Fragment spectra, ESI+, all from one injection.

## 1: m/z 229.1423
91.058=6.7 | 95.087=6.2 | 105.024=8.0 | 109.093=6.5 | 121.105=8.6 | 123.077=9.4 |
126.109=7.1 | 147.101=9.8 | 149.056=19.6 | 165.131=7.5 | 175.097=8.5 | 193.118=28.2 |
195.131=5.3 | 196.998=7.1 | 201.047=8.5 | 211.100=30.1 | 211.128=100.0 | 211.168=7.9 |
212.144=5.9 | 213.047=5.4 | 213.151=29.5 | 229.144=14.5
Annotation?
Tentative composition C12H21O4+. Retention time: 264 s.

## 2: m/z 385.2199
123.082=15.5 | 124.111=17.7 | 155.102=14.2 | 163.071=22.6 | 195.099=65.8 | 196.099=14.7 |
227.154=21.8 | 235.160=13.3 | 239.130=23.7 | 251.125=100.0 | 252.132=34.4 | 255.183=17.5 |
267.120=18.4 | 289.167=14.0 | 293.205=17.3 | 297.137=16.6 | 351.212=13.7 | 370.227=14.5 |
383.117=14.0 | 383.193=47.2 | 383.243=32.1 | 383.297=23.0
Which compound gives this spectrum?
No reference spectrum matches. No formula scored well. Small ions: 123.082 C8H11O+. Retention time: 266 s.

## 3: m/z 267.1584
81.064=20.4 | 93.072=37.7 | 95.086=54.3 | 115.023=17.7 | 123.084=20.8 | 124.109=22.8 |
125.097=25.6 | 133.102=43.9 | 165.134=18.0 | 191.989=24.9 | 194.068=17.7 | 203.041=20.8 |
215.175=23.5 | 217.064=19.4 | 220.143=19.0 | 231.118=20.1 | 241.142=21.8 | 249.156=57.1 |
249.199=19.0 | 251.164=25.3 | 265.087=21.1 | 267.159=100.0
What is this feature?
Tentative composition C15H23O4+. Much of the strong signal is not assigned to this ion. Retention time: 269 s.

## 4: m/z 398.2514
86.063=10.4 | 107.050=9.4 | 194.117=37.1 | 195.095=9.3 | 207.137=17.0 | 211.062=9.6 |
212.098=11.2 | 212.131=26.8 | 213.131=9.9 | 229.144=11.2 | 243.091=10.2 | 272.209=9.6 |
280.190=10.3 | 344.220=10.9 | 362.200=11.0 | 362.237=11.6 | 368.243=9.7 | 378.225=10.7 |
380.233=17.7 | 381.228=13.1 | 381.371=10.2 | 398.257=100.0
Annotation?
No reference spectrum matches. No formula scored well. Mass differences fit NH3 to 381.228, CH2O to 368.243, 3 H2O to 344.220. Retention time: 270 s.

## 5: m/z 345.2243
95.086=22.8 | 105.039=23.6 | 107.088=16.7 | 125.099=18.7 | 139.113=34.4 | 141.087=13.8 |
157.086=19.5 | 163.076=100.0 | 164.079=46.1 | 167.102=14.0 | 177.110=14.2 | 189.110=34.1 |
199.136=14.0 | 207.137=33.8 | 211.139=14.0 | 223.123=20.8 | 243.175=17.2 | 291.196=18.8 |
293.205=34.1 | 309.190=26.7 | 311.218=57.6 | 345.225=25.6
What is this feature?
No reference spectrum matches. No formula scored well. Mass differences fit 3 H2O to 291.196. Small ions: 139.113 C9H15O+, 95.086 C7H11+. Retention time: 270 s.

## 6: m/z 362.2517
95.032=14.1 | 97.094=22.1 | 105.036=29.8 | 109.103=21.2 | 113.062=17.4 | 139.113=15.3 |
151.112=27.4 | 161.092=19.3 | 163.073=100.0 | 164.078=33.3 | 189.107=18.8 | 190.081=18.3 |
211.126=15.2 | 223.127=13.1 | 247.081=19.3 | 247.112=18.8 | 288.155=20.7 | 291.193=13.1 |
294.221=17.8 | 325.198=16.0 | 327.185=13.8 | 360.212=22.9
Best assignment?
Tentative composition C18H36NO6+. The call may need more than this one scan. Much of the strong signal is not assigned to this ion. Retention time: 271 s.

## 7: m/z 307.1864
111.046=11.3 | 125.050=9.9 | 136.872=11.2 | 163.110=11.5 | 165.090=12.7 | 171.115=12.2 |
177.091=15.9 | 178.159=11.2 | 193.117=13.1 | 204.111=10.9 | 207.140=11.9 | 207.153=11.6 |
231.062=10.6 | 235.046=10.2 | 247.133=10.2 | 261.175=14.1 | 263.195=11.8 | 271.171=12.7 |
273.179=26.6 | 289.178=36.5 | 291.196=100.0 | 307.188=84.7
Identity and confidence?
Tentative composition C18H27O4+. A better scan would help confirm this. Retention time: 272 s.

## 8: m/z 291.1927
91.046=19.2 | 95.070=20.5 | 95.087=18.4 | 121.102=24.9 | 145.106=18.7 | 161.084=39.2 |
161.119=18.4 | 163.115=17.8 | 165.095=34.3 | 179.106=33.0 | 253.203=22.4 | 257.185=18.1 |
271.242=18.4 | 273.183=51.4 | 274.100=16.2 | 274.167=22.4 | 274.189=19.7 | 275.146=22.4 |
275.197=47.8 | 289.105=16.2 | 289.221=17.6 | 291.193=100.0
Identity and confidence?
The ion is C18H27O3+. A better scan would help confirm this. Much of the strong signal is not assigned to this ion. Retention time: 275 s.

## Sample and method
Organism: Homo sapiens
Acquired on: maXis
Study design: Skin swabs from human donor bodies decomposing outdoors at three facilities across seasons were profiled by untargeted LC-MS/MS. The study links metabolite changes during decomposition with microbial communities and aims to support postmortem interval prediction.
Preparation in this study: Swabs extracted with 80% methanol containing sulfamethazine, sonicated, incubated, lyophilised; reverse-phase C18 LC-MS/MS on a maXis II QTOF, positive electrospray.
Treatment: decomposition of donor body outdoors
Clinical group: deceased
Material: skin swab
Extract: 80% methanol
Method: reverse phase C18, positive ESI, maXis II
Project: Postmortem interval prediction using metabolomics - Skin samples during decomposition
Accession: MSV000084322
